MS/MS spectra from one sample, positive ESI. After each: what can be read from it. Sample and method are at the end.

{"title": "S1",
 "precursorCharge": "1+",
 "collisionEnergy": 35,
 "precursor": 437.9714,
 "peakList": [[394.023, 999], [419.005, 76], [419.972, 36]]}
Likely inorganic or metal-containing ion. A better scan would help confirm this. Retention 15.2 min.

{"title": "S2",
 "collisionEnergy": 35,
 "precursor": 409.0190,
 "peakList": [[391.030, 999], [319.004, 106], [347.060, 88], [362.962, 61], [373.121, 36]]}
Likely inorganic or metal-containing ion. A better scan would help confirm this. Retention 15.7 min.

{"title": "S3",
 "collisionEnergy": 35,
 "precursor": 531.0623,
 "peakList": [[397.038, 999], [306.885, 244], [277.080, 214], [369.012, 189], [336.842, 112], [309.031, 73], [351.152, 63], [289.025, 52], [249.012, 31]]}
Likely inorganic or metal-containing ion. A better scan would help confirm this. Retention 15.8 min.

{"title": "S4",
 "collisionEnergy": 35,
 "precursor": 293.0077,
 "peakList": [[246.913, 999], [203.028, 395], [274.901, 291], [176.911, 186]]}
Likely inorganic or metal-containing ion. Retention 16.1 min.

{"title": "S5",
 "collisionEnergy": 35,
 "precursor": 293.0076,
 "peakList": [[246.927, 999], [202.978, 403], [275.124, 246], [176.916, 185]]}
Likely inorganic or metal-containing ion. Retention 16.6 min.

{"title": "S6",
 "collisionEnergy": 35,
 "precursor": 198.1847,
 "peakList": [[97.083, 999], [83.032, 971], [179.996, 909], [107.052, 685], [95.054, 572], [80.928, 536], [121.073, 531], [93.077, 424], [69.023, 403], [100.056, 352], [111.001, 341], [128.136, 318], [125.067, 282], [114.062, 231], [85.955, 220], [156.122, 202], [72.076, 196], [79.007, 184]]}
No confident match or formula. Retention 16.7 min.

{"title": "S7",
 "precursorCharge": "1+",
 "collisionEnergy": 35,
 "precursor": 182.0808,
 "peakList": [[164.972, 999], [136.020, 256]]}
Best ion formula, uncertain: C9H12NO3+. A better scan would help confirm this. Much of the strong signal is not assigned to this ion. Retention 17.9 min.

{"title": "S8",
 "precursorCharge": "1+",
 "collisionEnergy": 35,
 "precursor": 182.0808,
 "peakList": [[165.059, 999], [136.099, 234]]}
Ion formula C9H12NO3+; adduct and structure open. Much of the strong signal is not assigned to this ion. Retention 17.9 min.

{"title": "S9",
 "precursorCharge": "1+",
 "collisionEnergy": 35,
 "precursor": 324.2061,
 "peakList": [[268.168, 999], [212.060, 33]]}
Best ion formula, uncertain: C20H26N3O+. A better scan would help confirm this. Retention 18.4 min.

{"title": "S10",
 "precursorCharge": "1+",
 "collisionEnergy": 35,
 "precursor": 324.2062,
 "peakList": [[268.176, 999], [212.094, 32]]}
Best ion formula, uncertain: C20H26N3O+. A better scan would help confirm this. Much of the strong signal is not assigned to this ion. Retention 18.4 min.

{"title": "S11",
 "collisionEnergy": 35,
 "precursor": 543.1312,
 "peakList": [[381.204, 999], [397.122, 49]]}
Tentative formulas, best first: C25H30NaO8P2+ 0.10. Retention 19.8 min.

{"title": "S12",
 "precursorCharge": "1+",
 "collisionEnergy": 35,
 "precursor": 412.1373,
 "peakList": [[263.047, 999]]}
Tentative formulas, best first: C20H23NNaO7+ 0.23. Retention 20.3 min.

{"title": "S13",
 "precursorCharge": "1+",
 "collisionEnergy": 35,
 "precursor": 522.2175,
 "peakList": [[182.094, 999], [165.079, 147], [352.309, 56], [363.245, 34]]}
Tentative formulas, best first: C26H38NO6P2+ 0.12. Retention 20.7 min.

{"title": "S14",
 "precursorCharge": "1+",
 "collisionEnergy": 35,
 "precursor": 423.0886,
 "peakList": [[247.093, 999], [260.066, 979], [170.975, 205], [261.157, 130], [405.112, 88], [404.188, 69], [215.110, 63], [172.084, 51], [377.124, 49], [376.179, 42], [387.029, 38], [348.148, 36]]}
Tentative formulas, best first: C15H23N2O8S2+ 0.29. Retention 21.3 min.

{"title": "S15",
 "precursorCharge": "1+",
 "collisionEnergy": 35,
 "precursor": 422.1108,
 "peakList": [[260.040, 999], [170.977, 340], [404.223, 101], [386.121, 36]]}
Tentative formulas, best first: C16H24NO10S+ 0.64. Under C16H24NO10S+: assigned ions: 260.040 C9H10NO8+, 170.977 C2H3O9+. Retention 23.9 min.

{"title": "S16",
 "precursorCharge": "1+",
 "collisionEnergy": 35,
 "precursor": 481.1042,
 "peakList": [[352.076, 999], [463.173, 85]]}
Tentative formulas, best first: C22H22N2NaO7S+ 0.10. Retention 24.0 min.

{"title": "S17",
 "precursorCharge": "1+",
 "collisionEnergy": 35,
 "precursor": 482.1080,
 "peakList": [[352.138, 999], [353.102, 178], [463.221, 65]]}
Tentative formulas, best first: C16H24N3O12S+ 0.16. Retention 24.4 min.

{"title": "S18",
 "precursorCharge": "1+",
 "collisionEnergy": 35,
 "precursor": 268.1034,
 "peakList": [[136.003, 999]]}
Best ion formula, uncertain: C10H14N5O4+. A better scan would help confirm this. Retention 24.5 min.

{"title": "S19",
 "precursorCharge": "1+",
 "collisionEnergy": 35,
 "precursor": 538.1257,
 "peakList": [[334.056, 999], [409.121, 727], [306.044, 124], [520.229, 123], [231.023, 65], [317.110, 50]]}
Tentative formulas, best first: C27H25NO9P+ 0.30. Retention 24.7 min.

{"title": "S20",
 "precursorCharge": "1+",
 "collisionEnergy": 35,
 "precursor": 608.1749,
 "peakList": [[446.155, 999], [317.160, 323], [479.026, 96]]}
Tentative formulas, best first: C31H30NO12+ 0.20. Retention 25.3 min.

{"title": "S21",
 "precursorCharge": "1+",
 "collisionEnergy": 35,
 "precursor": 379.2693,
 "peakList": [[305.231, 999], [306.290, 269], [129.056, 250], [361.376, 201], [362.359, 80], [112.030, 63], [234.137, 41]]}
Tentative formulas, best first: C19H39O7+ 0.23. Retention 25.4 min.

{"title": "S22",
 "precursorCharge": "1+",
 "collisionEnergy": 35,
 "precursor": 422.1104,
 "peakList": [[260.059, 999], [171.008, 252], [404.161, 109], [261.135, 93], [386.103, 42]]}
Tentative formulas, best first: C16H24NO10S+ 0.12. Neutral losses: C6H10O5 to 260.059. Retention 25.7 min.

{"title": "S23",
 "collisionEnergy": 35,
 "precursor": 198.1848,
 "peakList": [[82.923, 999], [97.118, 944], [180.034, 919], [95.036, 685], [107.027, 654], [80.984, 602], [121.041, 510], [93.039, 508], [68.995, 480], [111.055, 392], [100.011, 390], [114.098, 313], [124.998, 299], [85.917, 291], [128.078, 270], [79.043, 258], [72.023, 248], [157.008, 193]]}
Best ion formula, uncertain: C12H24NO+. Much of the strong signal is not assigned to this ion. Retention 25.7 min.

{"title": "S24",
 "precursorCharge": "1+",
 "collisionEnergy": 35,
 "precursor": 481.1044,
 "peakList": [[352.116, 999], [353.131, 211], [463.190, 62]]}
Tentative formulas, best first: C25H22O8P+ 0.31. Retention 25.9 min.

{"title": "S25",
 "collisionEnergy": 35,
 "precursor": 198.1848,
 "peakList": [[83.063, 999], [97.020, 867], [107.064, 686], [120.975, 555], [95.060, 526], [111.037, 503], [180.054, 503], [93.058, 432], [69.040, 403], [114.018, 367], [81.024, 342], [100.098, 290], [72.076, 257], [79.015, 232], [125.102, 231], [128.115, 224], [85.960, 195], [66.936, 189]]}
Best ion formula, uncertain: C12H24NO+. A better scan would help confirm this. Much of the strong signal is not assigned to this ion. Retention 26.6 min.

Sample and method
Listed for the study as a whole: Petroselinum crispum, blank sample
Acquired on: LTQ-FT (Thermo Fisher Scientific)
Sample: organism: Petroselinum crispum; treatment: cultivation shelf grown; cultivar: Paramount; tissue: root
Data set: LC-MS analysis of parsley
Accession: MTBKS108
